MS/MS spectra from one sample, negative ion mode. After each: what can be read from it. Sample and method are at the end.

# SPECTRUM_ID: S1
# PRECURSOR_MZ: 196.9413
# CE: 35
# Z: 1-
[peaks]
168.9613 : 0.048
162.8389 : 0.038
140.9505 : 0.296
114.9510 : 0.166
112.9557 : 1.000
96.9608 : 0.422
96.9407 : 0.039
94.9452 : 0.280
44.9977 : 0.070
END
Likely inorganic or metal-containing ion. It comes off at 234 s.

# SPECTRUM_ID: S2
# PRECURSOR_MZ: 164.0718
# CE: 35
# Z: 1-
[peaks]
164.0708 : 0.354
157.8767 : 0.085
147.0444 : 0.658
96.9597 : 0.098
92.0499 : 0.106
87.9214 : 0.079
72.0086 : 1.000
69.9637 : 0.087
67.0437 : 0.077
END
Mass differences fit NH3 to 147.0444. Formula: undetermined. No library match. It comes off at 246 s.

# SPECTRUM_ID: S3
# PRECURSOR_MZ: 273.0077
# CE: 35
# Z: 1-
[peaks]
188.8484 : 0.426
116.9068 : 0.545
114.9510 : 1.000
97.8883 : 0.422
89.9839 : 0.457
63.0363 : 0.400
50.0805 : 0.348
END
Likely inorganic or metal-containing ion. It comes off at 251 s.

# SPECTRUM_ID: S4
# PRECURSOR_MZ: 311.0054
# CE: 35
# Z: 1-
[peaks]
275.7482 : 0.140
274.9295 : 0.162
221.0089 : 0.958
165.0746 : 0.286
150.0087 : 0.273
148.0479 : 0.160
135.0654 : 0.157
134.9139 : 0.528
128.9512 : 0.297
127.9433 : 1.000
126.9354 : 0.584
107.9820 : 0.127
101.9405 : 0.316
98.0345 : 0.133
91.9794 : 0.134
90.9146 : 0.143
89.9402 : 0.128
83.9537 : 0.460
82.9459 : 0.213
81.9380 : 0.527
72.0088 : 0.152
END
Likely inorganic or metal-containing ion. It comes off at 252 s.

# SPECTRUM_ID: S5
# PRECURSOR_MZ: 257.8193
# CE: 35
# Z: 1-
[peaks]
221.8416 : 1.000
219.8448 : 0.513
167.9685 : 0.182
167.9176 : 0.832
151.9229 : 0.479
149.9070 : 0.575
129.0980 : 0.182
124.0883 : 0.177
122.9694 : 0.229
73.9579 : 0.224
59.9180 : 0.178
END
Likely inorganic or metal-containing ion. It comes off at 260 s.

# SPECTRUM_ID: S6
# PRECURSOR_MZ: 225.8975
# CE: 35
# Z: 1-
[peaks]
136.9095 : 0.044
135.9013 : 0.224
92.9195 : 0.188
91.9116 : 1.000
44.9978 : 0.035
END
Likely inorganic or metal-containing ion. It comes off at 261 s.

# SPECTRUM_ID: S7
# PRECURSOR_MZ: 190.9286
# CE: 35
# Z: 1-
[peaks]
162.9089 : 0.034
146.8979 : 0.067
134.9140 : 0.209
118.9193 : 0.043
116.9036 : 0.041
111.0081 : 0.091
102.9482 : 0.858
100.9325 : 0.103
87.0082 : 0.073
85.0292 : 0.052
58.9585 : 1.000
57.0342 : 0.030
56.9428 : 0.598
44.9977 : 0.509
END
Likely inorganic or metal-containing ion. It comes off at 287 s.

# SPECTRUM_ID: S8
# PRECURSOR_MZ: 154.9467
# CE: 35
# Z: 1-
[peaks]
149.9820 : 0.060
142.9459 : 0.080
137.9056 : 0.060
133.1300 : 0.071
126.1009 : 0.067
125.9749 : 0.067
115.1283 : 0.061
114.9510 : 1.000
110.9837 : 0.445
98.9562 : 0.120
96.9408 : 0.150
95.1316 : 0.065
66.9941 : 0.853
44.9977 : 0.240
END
Likely inorganic or metal-containing ion. It comes off at 294 s.

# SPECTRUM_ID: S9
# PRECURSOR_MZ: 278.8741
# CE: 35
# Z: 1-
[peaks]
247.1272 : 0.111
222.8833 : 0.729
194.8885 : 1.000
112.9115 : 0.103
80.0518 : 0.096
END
Likely inorganic or metal-containing ion. It comes off at 318 s.

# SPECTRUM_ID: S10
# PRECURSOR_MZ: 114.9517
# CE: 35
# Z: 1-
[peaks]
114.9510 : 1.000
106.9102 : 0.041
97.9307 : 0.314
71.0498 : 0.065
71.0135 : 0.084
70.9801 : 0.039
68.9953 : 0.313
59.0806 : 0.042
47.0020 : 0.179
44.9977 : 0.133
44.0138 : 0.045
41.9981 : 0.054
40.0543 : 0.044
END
Formula: undetermined. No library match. It comes off at 322 s.

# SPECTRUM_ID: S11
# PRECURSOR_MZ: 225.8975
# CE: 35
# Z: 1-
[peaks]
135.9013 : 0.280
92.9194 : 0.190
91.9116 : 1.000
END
Likely inorganic or metal-containing ion. It comes off at 322 s.

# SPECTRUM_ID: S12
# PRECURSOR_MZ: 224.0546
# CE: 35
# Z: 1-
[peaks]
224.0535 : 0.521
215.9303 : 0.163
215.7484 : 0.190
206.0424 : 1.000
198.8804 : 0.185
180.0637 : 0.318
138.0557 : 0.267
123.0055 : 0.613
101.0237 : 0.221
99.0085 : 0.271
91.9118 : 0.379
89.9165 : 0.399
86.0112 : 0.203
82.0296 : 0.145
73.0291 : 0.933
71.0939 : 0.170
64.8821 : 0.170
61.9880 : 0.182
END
Mass differences fit H2O to 206.0424, CO2 to 180.0637. Formula: undetermined. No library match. It comes off at 327 s.

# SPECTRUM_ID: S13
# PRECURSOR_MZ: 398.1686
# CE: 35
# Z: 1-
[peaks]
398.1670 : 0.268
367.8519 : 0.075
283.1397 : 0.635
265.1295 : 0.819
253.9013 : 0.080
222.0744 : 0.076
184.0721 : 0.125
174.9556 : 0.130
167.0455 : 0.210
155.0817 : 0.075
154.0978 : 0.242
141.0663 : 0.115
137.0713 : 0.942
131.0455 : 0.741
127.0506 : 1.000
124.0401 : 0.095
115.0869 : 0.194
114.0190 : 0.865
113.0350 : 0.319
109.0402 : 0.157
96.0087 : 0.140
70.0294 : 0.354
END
Formula: undetermined. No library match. It comes off at 329 s.

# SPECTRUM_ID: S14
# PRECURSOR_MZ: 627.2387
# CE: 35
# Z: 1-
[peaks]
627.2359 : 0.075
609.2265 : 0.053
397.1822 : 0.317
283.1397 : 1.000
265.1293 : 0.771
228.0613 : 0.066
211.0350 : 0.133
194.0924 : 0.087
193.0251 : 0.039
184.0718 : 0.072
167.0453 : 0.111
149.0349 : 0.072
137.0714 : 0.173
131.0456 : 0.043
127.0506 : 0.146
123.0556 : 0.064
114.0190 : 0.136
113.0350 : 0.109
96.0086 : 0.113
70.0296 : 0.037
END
Candidate ion formulas, none certain: C23H39N4O16- (94% of fragment height). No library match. It comes off at 333 s.

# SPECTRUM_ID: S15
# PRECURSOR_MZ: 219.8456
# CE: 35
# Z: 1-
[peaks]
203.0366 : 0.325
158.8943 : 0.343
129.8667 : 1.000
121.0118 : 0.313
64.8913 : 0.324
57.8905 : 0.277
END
Likely inorganic or metal-containing ion. It comes off at 337 s.

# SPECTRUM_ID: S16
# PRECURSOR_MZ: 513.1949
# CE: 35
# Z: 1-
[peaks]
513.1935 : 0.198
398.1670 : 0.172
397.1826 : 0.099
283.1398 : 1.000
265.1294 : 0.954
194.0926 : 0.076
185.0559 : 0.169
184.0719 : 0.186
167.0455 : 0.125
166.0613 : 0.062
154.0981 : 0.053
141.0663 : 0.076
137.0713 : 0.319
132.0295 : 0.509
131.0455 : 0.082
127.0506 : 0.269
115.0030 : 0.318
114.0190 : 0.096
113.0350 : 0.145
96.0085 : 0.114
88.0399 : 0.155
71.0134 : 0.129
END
Formula: undetermined. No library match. It comes off at 339 s.

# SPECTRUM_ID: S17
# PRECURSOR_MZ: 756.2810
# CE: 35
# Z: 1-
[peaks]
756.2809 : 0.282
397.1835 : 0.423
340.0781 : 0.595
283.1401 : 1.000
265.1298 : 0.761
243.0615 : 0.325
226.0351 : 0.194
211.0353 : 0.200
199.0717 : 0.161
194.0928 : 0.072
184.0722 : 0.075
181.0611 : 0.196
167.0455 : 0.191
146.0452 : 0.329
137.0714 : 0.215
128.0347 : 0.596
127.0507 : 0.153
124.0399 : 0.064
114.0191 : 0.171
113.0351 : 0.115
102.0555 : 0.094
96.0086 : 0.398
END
Candidate ion formulas, none certain: C26H51N3O20P- (100% of fragment height). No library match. It comes off at 343 s.

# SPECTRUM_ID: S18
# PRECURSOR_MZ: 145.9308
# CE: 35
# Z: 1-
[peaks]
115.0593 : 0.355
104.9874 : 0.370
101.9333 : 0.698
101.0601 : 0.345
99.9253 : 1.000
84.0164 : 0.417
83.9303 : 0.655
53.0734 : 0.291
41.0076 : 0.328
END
Likely inorganic or metal-containing ion. It comes off at 349 s.

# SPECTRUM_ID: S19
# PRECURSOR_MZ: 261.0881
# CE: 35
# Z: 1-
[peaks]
244.2641 : 0.104
233.8150 : 0.108
175.0874 : 0.197 "C10H11N2O- (loss of C3H2O3)"
158.0668 : 0.119
153.0024 : 0.139
148.0768 : 0.178 "C9H10NO-"
126.0428 : 1.000 "C5H6N2O2-•"
116.0499 : 0.113 "C8H6N-"
113.0350 : 0.455 "C4H5N2O2-"
110.0241 : 0.159 "C5H4NO2-"
109.0164 : 0.192 "C5H3NO2-•"
102.9329 : 0.490
99.9252 : 0.378
97.0952 : 0.133
83.9304 : 0.210
73.0699 : 0.112
END
Likely formula C13H14N2O4 ([M-H]-, ion C13H13N2O4-). It comes off at 352 s.
Structure candidates for C13H14N2O4 [M-H]-, most likely first: O=C(O)CC1NC(=O)C(Cc2ccccc2)NC1=O 0.31; 2-(3-amino-2,5-dioxopyrrolidin-1-yl)-3-phenylpropanoic acid, NC1CC(=O)N(C(Cc2ccccc2)C(=O)O)C1=O 0.12; none of these 0.57

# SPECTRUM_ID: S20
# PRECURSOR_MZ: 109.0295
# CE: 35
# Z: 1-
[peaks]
109.0288 : 1.000 "C6H5O2- precursor"
104.9869 : 0.075
91.0186 : 0.091
81.0343 : 0.094 "C5H5O- (loss of CO)"
44.9978 : 0.142 "CHO2- (loss of C5H4)"
END
Tentatively Catechol, Oc1ccccc1O or a related isomer (C6H6O2, [M-H]-). It comes off at 355 s.
Structure candidates for C6H6O2 [M-H]-, most likely first: Catechol, Oc1ccccc1O 0.41; 2,4-Hexadienedial, O=CC=CC=CC=O 0.13; Hydroquinone, Oc1ccc(O)cc1 0.08; 4-methylidenepent-2-enedial, C=C(C=O)C=CC=O 0.06; none of these 0.32

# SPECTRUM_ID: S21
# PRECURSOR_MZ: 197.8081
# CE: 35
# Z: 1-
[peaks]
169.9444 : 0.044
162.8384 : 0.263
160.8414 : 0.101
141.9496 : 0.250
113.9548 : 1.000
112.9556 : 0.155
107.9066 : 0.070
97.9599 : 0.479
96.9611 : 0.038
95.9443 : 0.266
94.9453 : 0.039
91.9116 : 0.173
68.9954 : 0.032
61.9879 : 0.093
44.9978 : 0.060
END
Likely inorganic or metal-containing ion. The spectrum may be mixed. It comes off at 358 s.

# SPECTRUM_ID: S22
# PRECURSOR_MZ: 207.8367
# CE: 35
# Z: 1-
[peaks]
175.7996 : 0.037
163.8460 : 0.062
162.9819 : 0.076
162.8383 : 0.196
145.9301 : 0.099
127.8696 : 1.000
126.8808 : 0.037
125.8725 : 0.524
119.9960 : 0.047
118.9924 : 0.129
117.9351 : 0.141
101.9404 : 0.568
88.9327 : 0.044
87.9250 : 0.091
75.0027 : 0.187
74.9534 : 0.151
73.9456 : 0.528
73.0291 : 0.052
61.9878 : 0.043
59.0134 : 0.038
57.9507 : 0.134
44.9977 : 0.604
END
Likely inorganic or metal-containing ion. The spectrum may be mixed. It comes off at 360 s.

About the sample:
Organism: Homo sapiens
Mass spectrometer: Thermo Orbitrap Fusion Lumos Tribrid
Preparation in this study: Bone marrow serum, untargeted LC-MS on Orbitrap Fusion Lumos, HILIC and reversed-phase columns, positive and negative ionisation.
Time: day 28 after CAR T infusion
Material: bone marrow serum
Clinical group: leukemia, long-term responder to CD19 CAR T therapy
Treatment: CD19 CAR T cell therapy
Method: reversed-phase negative
Project: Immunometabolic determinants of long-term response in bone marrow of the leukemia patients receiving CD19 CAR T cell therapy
